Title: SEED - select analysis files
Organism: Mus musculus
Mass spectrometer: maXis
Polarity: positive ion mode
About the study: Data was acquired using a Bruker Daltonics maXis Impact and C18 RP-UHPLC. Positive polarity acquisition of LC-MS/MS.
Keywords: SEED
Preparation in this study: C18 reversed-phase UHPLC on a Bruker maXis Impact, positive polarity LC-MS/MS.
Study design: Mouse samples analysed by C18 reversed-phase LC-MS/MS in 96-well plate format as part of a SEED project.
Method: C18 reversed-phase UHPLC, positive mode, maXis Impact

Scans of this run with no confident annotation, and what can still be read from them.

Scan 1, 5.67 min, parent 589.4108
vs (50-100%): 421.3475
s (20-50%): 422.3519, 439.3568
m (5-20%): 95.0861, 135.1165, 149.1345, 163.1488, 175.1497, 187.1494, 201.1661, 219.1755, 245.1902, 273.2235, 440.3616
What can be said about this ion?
Ion C35H57O7+, likely [M+H]+ of C35H56O7; structure open. Confidence 0.78.
Peak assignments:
95.0861 C7H11+
135.1165 C10H15+
149.1345 C11H17+
163.1488 C12H19+
175.1497 C13H19+
187.1494 C14H19+
201.1661 C15H21+
219.1755 C15H23O+
245.1902 C17H25O+
273.2235 C19H29O+
421.3475 C30H45O+
439.3568 C30H47O2+

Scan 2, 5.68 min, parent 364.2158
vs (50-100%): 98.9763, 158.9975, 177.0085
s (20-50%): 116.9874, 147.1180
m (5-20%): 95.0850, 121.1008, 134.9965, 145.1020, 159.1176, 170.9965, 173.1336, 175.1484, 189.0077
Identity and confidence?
By mass alone: 173.1336 C13H17+, 159.1176 C12H15+, 147.1180 C11H15+, 145.1020 C11H13+.

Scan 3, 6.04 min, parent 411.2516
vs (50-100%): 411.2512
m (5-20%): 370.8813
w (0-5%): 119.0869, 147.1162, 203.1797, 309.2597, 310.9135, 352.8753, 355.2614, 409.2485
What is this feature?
Tentative composition C24H36NaO4+. This scan alone may not settle the call.

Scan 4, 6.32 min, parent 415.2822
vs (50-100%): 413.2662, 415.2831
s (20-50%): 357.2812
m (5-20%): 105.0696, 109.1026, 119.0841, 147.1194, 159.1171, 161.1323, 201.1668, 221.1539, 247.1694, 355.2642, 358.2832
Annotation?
Composition C24H40NaO4+; not identified further. Confidence 1.00.
Peak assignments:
105.0696 C8H9+
109.1026 C8H13+
159.1171 C12H15+
415.2831 precursor

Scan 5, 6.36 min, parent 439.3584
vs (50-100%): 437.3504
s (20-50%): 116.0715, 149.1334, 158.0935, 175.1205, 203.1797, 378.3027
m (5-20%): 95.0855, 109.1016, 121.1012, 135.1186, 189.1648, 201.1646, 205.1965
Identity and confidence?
Composition C30H47O2+; not identified further. Much of the strong signal is not assigned to this ion.

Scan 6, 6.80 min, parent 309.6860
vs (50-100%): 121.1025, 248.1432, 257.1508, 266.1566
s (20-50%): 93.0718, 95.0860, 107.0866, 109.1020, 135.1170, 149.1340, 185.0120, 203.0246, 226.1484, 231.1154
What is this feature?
By mass alone: 109.1020 C8H13+, 107.0866 C8H11+, 95.0860 C7H11+, 93.0718 C7H9+.

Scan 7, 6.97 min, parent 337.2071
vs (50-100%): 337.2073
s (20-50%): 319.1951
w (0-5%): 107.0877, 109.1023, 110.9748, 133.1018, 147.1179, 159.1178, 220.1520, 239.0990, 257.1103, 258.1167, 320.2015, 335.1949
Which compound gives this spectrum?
Mass differences fit H2O to 319.1951. By mass alone: 147.1179 C11H15+, 133.1018 C10H13+.

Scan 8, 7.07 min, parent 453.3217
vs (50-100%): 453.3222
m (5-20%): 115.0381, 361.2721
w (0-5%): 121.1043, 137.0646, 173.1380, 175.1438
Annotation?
Tentative composition C26H45O6+. Confidence 0.50.
Peak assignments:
115.0381 C5H7O3+
361.2721 C23H37O3+
453.3222 precursor

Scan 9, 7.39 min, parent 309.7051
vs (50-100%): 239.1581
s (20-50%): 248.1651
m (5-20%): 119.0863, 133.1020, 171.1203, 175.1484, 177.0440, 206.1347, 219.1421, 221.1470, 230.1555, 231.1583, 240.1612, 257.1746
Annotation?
Unknown.

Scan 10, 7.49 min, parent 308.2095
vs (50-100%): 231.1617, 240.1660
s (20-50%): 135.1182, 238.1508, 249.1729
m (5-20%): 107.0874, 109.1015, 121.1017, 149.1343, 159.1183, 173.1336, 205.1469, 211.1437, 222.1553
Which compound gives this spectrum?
By mass alone: 173.1336 C13H17+, 159.1183 C12H15+, 149.1343 C11H17+, 135.1182 C10H15+, 121.1017 C9H13+, 109.1015 C8H13+, 107.0874 C8H11+.

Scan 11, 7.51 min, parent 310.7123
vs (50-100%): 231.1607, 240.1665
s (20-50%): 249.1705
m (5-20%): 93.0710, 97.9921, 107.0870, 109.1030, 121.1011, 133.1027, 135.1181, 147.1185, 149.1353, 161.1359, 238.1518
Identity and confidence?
By mass alone: 109.1030 C8H13+, 107.0870 C8H11+, 93.0710 C7H9+.

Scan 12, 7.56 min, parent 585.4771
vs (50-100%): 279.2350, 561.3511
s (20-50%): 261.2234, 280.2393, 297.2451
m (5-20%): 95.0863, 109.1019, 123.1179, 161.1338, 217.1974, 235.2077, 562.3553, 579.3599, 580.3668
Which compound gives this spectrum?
Tentative composition C34H65O7+.
Peak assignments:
95.0863 C7H11+
109.1019 C8H13+
123.1179 C9H15+
161.1338 C12H17+
217.1974 C16H25+
235.2077 C16H27O+
261.2234 C18H29O+
279.2350 C18H31O2+
297.2451 C18H33O3+

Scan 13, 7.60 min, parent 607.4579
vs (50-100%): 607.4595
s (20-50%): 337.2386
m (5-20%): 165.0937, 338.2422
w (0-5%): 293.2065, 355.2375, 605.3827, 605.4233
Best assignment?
Tentative composition C34H64NaO7+.

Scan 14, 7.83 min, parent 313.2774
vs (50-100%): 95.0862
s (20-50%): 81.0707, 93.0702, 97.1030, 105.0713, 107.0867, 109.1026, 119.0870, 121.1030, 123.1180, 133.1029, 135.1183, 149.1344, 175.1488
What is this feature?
Ion C19H37O3+, likely [M+H]+ of C19H36O3; structure open. Confidence 0.79.
Peak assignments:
81.0707 C6H9+
93.0702 C7H9+
95.0862 C7H11+
97.1030 C7H13+
105.0713 C8H9+
107.0867 C8H11+
109.1026 C8H13+
119.0870 C9H11+
121.1030 C9H13+
123.1180 C9H15+
133.1029 C10H13+
135.1183 C10H15+
149.1344 C11H17+

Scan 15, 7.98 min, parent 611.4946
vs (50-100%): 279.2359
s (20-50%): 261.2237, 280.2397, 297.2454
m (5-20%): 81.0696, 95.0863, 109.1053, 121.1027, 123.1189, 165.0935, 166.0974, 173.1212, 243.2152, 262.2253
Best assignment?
Tentative composition C36H67O7+. Another ion of the same compound would help confirm this. Much of the strong signal is not assigned to this ion.

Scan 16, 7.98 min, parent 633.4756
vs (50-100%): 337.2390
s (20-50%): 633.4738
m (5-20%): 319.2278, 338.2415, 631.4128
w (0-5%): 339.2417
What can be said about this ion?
Ion C36H66NaO7+, likely [M+Na]+ of C36H66O7; structure open. Confidence 0.71.
Candidates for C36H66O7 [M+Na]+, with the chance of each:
CCCCCC=CCC(O)C(O)CCCCCCCC(=O)OC(CCCCCCCC(=O)O)C(O)CC=CCCCCC (in silico) (6%)
CCCCCC=CCC(O)C(O)CCCCCCCC(=O)OC(CC=CCCCCC)C(O)CCCCCCCC(=O)O (in silico) (3%)
CCCCCCC(O)CC=CCCCCCCC(O)C(=O)OC(CCCCCCC=CCC(O)CCCCCC)C(=O)O (in silico) (3%)
other (88%)

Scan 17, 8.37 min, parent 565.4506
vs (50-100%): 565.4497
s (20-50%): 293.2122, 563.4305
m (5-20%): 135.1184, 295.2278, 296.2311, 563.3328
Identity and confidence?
Ranked ion formulas (unconfirmed): C34H61O6+ 0.25. By mass alone: 135.1184 C10H15+.

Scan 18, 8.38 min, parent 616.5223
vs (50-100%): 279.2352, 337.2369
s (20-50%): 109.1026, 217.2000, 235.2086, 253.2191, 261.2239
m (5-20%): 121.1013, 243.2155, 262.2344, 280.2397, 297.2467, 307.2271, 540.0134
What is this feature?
Tentative composition C35H70NO7+. Confidence 0.61.
Peak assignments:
109.1026 C8H13+
121.1013 C9H13+
235.2086 C16H27O+
253.2191 C16H29O2+
261.2239 C18H29O+
279.2352 C18H31O2+
307.2271 C19H31O3+
337.2369 C20H33O4+

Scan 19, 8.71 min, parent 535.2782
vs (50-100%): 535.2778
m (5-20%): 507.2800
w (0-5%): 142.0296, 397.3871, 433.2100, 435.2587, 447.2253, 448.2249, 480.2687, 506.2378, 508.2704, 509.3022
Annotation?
Reads as siloxane background ion. This scan alone may not settle the call. Confidence 0.93.

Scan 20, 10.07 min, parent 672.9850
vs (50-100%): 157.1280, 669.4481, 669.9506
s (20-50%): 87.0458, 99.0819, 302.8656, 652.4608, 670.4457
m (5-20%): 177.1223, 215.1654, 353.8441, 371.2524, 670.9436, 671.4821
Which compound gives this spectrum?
By mass alone: 99.0819 C6H11O+, 87.0458 C4H7O2+.

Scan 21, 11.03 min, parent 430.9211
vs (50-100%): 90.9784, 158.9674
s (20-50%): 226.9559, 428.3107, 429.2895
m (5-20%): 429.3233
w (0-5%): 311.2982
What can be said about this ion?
Probably not a sample metabolite as such: salt cluster ion, C6H6O12Na7+. Confidence 0.84.

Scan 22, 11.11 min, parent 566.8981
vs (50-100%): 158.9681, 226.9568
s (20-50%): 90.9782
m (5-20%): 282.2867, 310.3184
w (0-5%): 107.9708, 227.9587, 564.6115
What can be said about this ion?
Reads as inorganic or metal-containing ion. Confidence 0.80.

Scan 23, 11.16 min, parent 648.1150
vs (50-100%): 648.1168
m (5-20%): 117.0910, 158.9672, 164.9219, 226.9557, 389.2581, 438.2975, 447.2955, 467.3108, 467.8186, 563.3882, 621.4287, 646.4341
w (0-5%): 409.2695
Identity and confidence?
Reads as inorganic or metal-containing ion. This scan alone may not settle the call. Confidence 0.78.

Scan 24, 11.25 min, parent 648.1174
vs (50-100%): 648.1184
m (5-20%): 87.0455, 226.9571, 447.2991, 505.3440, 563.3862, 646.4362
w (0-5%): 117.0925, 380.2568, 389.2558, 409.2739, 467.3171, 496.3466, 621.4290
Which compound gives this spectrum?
Reads as inorganic or metal-containing ion. This scan alone may not settle the call. Confidence 0.73.

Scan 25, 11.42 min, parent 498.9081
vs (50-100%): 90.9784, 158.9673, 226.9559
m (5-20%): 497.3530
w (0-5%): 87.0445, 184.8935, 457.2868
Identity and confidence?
Probably not a sample metabolite as such: salt cluster ion, C7H3O10F6Na6+. Confidence 0.96.

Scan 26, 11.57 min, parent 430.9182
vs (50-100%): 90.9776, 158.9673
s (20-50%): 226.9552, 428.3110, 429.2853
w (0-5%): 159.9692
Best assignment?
Probably not a sample metabolite as such: salt cluster ion, C6H6O12Na7+. Confidence 0.84.

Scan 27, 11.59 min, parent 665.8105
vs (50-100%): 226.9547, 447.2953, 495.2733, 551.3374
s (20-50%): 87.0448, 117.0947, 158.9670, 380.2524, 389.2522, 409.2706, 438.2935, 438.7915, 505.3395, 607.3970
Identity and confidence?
Reads as inorganic or metal-containing ion. This scan alone may not settle the call. Confidence 0.76.

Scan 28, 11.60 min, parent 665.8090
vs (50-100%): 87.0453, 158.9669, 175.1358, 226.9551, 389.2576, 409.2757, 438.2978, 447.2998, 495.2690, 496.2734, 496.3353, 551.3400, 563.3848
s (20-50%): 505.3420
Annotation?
Reads as inorganic or metal-containing ion. This scan alone may not settle the call. Confidence 0.78.

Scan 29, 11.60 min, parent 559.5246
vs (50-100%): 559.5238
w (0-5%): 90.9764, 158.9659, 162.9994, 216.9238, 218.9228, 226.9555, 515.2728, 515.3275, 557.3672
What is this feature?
Composition C34H68N2NaO2+; not identified further. Another ion of the same compound would help confirm this.
